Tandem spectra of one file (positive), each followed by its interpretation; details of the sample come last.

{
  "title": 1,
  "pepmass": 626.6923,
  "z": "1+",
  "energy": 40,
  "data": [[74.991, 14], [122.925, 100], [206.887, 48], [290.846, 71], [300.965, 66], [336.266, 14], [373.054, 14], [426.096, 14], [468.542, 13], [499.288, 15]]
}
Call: Likely inorganic or metal-containing ion. Confidence 0.80. RT 1.2 min.

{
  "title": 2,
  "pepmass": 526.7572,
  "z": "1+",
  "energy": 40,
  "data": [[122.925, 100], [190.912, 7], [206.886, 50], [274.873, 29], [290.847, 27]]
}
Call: Likely inorganic or metal-containing ion. Confidence 0.80. RT 1.2 min.

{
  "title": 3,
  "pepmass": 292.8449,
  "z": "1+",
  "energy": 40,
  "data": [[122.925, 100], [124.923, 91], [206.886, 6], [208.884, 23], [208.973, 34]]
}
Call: Likely inorganic or metal-containing ion. Confidence 0.80. RT 1.2 min.

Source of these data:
Organism: Triticum aestivum
Mass spectrometer: Thermo Q Exactive HF-X Orbitrap
Material: grain
Extract: 80% methanol
Method: positive polarity, C18
Strain: Zhoumai 22
Sample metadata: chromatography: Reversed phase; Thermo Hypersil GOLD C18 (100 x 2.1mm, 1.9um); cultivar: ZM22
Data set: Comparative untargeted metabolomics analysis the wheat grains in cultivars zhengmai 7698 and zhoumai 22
